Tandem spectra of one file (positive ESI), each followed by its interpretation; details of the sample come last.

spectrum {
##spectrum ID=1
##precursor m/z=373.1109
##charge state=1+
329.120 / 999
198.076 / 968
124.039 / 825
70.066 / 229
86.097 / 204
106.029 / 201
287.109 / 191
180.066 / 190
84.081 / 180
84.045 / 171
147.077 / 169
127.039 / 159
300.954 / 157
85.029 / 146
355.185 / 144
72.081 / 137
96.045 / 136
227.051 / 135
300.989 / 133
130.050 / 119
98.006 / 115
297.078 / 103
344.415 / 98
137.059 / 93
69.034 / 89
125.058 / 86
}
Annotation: Small ions: 147.077 C5H11N2O3+, 130.050 C5H8NO3+, 96.045 C5H6NO+, 86.097 C5H12N+, 85.029 C4H5O2+, 84.081 C5H10N+, 84.045 C4H6NO+, 72.081 C4H10N+, 70.066 C4H8N+, 69.034 C4H5O+. Often a marker: 86.097 (leucine or isoleucine immonium), 84.081 (lysine or pipecolate immonium), 84.045 (glutamate or glutamine fragment); isomers are possible. No confident formula. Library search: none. RT = 306 s Energy setting: 40.

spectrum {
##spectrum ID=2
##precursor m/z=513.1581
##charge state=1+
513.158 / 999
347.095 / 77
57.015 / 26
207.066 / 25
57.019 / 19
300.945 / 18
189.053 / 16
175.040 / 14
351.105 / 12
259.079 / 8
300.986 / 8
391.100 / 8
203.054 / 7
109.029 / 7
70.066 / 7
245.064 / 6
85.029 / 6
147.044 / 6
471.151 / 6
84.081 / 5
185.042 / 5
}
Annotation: Tentative composition C21H30NaO13+. (p = 0.51). RT = 306 s Energy setting: 40.
Annotated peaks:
513.158: C21H30NaO13+ precursor
471.151: C21H27O12+ loss of H3NaO
391.100: C17H20NaO9+
351.105: C15H20NaO8+
347.095: C12H20NaO10+
259.079: C9H16NaO7+
245.064: C8H14NaO7+
207.066: C11H11O4+
203.054: C6H12NaO6+
189.053: C9H10NaO3+
185.042: C6H10NaO5+
175.040: C10H7O3+
147.044: C9H7O2+
109.029: C6H5O2+
85.029: C4H5O2+

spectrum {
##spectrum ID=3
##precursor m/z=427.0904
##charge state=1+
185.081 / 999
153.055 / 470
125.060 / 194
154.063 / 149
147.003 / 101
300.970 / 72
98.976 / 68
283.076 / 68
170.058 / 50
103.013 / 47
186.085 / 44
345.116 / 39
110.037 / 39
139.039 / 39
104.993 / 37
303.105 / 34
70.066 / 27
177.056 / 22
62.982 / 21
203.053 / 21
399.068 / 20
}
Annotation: Tentative composition C15H23O12S+. (p = 0.68) The spectrum may be mixed. RT = 306 s Energy setting: 40.
Possible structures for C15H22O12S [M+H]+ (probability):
COc1cc(OC2OC(COS(=O)(=O)O)C(O)C(O)C2O)cc(OC)c1OC: 9%
COc1cc(OC2OC(CO)C(OS(=O)(=O)O)C(O)C2O)cc(OC)c1OC (in silico): 3%
none of these: 88%
Annotated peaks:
185.081: C9H13O4+
154.063: C8H10O3+•
153.055: C8H9O3+
125.060: C7H9O2+
98.976: H3O4S+

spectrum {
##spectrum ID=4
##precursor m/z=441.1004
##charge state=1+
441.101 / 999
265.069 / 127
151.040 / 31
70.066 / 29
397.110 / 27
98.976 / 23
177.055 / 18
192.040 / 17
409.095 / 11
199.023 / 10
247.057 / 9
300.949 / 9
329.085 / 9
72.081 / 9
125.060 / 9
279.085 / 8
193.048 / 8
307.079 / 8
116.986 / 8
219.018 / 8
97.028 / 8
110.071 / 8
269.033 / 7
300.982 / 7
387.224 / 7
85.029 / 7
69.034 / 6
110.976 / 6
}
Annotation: Losses from the precursor: CO2 to 397.110, C6H8O6 to 265.069. Small ions: 125.060 C7H9O2+, 110.071 C5H8N3+, 85.029 C4H5O2+, 72.081 C4H10N+, 70.066 C4H8N+, 69.034 C4H5O+. Often a marker: 70.066 (proline immonium); isomers are possible. No confident formula. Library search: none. RT = 307 s Energy setting: 40.

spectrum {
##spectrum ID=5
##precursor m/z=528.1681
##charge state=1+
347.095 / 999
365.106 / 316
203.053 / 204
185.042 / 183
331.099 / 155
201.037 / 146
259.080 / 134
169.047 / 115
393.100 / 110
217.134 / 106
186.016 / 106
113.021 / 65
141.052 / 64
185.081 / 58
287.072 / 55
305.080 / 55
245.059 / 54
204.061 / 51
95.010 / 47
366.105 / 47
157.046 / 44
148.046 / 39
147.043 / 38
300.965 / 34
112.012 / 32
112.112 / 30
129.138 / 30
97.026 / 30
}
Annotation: Ion C21H31NNaO13+, likely [M+Na]+ of C21H31NO13; structure open. This scan alone may not settle the call. (p = 0.89) The spectrum may be mixed. RT = 308 s Energy setting: 40.
Annotated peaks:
393.100: C13H22NaO12+
366.105: C13H20NO11+
365.106: C12H22NaO11+
347.095: C12H20NaO10+
287.072: C19H11O3+
259.080: C9H16NaO7+
203.053: C6H12NaO6+
201.037: C6H10NaO6+
186.016: C8H5NNaO3+
185.081: C9H13O4+
185.042: C6H10NaO5+
169.047: C6H10NaO4+
141.052: C5H10NaO3+
113.021: C3H6NaO3+
95.010: C3H4NaO2+

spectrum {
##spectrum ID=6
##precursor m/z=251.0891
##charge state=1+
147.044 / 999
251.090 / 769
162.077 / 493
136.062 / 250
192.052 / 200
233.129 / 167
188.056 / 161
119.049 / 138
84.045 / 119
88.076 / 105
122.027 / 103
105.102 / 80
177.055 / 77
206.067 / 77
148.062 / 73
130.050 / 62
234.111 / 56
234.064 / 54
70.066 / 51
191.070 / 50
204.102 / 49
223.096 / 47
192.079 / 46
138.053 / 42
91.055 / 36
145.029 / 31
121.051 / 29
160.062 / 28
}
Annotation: Small ions: 148.062 C6H6N5+, 130.050 C5H8NO3+, 105.102 C4H13N2O+, 88.076 C4H10NO+, 84.045 C4H6NO+, 70.066 C4H8N+. No confident formula. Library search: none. The spectrum may be mixed. RT = 308 s Energy setting: 40.

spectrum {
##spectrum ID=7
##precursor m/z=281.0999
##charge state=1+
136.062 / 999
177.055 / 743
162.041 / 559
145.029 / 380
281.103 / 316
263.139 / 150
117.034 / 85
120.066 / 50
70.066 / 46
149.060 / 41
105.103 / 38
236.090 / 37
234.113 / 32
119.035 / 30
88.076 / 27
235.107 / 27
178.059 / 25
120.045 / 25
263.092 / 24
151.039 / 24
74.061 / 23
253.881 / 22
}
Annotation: [M+H]+ of C10H12N6O4; best candidate, uncertain: 3-hydroxy-2-(7H-purin-6-ylcarbamoylamino)butanoic acid, CC(O)C(NC(=O)Nc1ncnc2nc[nH]c12)C(=O)O. This scan alone may not settle the call. (p = 0.60) The spectrum may be mixed. RT = 308 s Energy setting: 40.
Possible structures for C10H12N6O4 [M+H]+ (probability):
3-hydroxy-2-(7H-purin-6-ylcarbamoylamino)butanoic acid, CC(O)C(NC(=O)Nc1ncnc2nc[nH]c12)C(=O)O: 60%
none of these: 40%
Annotated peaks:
281.103: C10H13N6O4+ precursor
177.055: C8H7N3O2+•
162.041: C6H4N5O+
136.062: C5H6N5+
120.066: C4H10NO3+
70.066: C4H8N+

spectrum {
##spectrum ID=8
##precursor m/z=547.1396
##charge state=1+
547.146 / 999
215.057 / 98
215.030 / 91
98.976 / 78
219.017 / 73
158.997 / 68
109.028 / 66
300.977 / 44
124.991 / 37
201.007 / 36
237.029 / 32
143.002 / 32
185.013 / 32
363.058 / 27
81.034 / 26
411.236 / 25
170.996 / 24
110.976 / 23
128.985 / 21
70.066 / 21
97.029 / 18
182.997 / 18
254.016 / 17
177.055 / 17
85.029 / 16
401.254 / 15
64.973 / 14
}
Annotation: Small ions: 97.029 C5H5O2+, 85.029 C4H5O2+, 81.034 C5H5O+, 70.066 C4H8N+. Often a marker: 70.066 (proline immonium); isomers are possible. No confident formula. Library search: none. RT = 308 s Energy setting: 40.

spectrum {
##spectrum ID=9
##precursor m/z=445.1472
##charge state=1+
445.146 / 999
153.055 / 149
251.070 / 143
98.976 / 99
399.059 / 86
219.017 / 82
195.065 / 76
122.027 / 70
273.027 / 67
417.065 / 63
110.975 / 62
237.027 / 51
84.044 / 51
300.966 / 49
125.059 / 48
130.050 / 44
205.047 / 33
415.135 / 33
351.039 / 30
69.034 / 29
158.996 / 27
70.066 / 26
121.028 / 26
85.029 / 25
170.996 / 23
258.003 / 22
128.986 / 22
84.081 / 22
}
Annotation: Small ions: 130.050 C5H8NO3+, 85.029 C4H5O2+, 84.081 C5H10N+, 84.044 C4H6NO+, 70.066 C4H8N+, 69.034 C4H5O+. Often a marker: 84.044 (glutamate or glutamine fragment), 70.066 (proline immonium); isomers are possible. No confident formula. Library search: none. RT = 309 s Energy setting: 40.

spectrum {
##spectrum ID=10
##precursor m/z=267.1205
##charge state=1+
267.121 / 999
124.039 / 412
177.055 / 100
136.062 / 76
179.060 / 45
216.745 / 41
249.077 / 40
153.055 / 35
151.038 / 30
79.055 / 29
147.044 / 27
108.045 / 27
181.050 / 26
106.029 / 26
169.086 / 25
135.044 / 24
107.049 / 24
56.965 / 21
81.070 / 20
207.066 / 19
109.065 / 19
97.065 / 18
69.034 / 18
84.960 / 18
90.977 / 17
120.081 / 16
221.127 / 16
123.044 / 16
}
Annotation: Small ions: 136.062 C5H6N5+, 108.045 C6H6NO+, 79.055 C6H7+. Often a marker: 136.062 (protonated adenine); isomers are possible. No confident formula. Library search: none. RT = 310 s Energy setting: 40.

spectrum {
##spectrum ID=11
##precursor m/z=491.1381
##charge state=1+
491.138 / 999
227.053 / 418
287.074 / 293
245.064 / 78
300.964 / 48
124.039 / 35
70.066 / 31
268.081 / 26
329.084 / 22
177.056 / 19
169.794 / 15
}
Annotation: [M+Na]+ of C18H28O14; a weak lead is CC(=O)OCC1OC(CO)(OC2OC(CO)C(O)C(OC(C)=O)C2O)C(O)C1OC(C)=O or something close to it. (p = 0.50). RT = 310 s Energy setting: 40.
Possible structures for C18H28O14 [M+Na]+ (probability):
CC(=O)OCC1OC(OC2(CO)OC(COC(C)=O)C(OC(C)=O)C2O)C(O)C(O)C1O: 6%
CC(=O)OCC1OC(OC2(COC(C)=O)OC(CO)C(O)C2O)C(O)C(OC(C)=O)C1O: 4%
CC(=O)OCC1OC(CO)(OC2OC(CO)C(O)C(OC(C)=O)C2O)C(O)C1OC(C)=O: 3%
none of these: 87%
Annotated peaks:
491.138: C18H28NaO14+ precursor
329.084: C12H18NaO9+
300.964: C4H6NaO14+
287.074: C10H16NaO8+
245.064: C8H14NaO7+
227.053: C8H12NaO6+

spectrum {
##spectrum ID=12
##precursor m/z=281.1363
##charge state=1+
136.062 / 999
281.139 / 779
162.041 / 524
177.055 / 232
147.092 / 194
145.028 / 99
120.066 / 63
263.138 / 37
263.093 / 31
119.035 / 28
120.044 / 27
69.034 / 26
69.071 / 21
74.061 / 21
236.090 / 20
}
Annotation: Small ions: 147.092 C9H11N2+, 120.066 C4H10NO3+. Tentative formulas, best first: C11H17N6O3+, score 0.14. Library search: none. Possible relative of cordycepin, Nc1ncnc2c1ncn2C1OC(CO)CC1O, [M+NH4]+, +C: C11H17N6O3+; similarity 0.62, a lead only. The spectrum may be mixed. RT = 310 s Energy setting: 40.

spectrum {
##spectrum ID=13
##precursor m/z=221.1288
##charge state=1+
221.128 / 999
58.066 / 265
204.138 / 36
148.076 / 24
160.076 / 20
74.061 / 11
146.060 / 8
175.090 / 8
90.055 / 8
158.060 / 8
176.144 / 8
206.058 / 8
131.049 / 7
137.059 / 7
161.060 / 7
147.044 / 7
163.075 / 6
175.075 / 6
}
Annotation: [M+H]+ of C12H16N2O2; a weak lead is O=c1cccc2n1CC1CC2CN(CO)C1 or something close to it. (p = 0.51). RT = 311 s Energy setting: 40.
Possible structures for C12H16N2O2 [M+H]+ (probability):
O=c1cccc2n1CC1CC2CN(CO)C1: 37%
CN1CC2CC(C1)C(O)n1c2cccc1=O: 6%
none of these: 57%
Annotated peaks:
221.128: C12H17N2O2+ precursor
160.076: C10H10NO+ loss of C2H7NO
148.076: C9H10NO+ loss of C3H7NO
74.061: C3H8NO+
58.066: C3H8N+

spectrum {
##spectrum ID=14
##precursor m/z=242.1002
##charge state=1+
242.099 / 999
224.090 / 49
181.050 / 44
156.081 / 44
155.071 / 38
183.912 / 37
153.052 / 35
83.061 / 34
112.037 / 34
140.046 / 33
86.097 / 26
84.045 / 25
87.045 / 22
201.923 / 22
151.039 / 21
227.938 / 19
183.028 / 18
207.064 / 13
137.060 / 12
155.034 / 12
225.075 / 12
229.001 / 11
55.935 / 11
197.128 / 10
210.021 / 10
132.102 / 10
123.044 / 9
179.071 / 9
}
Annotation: Tentative composition C9H17NNaO5+. This scan alone may not settle the call. (p = 0.84). RT = 311 s Energy setting: 40.
Possible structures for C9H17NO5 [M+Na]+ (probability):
pantothenic acid, CC(C)(CO)C(O)C(=O)NCCC(=O)O: 25%
none of these: 75%
Annotated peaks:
242.099: C9H17NNaO5+ precursor
224.090: C9H15NNaO4+ loss of H2O
155.071: C8H11O3+ loss of CH6NNaO2
155.034: C7H7O4+ loss of C2H10NNaO
153.052: C6H10NaO3+ loss of C3H7NO2
151.039: C8H7O3+ loss of CH10NNaO2
140.046: C7H8O3+•
137.060: C8H9O2+
132.102: C6H14NO2+
123.044: C7H7O2+
112.037: C3H7NNaO2+
87.045: C4H7O2+
86.097: C5H12N+
84.045: C4H6NO+

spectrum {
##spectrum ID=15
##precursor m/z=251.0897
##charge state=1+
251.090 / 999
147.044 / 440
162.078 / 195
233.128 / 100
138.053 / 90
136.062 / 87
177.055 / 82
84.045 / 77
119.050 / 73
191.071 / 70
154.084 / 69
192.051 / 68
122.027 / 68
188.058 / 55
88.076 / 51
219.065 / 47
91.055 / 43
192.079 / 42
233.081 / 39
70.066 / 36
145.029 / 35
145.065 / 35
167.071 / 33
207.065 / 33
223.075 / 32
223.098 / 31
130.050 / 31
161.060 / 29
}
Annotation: Small ions: 130.050 C5H8NO3+, 91.055 C7H7+, 88.076 C4H10NO+, 84.045 C4H6NO+, 70.066 C4H8N+. Often a marker: 84.045 (glutamate or glutamine fragment); isomers are possible. No confident formula. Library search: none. The spectrum may be mixed. RT = 311 s Energy setting: 40.

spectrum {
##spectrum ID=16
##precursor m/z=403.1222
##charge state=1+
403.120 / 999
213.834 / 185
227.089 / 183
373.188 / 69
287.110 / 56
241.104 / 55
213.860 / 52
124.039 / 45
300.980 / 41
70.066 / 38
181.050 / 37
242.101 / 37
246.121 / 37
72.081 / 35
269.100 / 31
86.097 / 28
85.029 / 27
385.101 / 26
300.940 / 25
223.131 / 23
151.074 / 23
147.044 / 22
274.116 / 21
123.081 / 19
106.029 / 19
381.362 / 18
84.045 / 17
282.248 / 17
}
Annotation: Small ions: 123.081 C8H11O+, 86.097 C5H12N+, 85.029 C4H5O2+, 84.045 C4H6NO+, 72.081 C4H10N+, 70.066 C4H8N+. Often a marker: 86.097 (leucine or isoleucine immonium), 70.066 (proline immonium); isomers are possible. No confident formula. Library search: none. The spectrum may be mixed. RT = 311 s Energy setting: 40.

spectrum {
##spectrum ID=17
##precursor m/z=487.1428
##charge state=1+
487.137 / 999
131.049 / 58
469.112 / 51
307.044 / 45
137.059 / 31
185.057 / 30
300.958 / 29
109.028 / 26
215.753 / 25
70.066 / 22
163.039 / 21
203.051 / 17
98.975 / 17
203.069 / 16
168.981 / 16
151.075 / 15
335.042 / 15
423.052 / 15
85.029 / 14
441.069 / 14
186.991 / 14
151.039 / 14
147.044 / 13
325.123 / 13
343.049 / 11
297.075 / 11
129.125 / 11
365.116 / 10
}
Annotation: Small ions: 85.029 C4H5O2+, 70.066 C4H8N+. Often a marker: 70.066 (proline immonium); isomers are possible. No confident formula. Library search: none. RT = 311 s Energy setting: 40.

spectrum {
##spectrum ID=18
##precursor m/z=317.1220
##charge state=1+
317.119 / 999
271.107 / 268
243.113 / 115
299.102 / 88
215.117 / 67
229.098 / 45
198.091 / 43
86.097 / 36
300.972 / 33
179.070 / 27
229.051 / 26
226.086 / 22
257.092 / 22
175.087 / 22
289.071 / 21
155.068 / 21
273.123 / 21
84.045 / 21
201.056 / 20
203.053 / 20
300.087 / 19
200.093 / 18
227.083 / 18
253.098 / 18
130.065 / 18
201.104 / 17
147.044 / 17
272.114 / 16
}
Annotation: Small ions: 130.065 C9H8N+, 86.097 C5H12N+, 84.045 C4H6NO+. No confident formula. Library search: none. RT = 311 s Energy setting: 40.

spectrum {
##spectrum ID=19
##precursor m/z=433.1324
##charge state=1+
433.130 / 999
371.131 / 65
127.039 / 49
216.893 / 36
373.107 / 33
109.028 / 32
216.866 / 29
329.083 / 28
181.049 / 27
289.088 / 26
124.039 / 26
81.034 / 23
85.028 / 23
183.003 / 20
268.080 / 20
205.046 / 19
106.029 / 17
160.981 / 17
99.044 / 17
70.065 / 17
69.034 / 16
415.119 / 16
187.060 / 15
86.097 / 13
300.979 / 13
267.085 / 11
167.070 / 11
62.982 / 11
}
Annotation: Losses from the precursor: C12H20O10 to 109.028. Small ions: 86.097 C5H12N+, 85.028 C4H5O2+, 81.034 C5H5O+, 70.065 C4H8N+, 69.034 C4H5O+. Often a marker: 86.097 (leucine or isoleucine immonium), 70.065 (proline immonium); isomers are possible. No confident formula. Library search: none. RT = 312 s Energy setting: 40.

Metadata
Species: Triticum aestivum
Mass spectrometer: Thermo Q Exactive HF-X Orbitrap
Strain: Zhengmai 7698
Material: grain
Method: positive polarity, C18
Extract: 80% methanol
Run details: cultivar: ZM7698; sample source: wheat grains
Dataset: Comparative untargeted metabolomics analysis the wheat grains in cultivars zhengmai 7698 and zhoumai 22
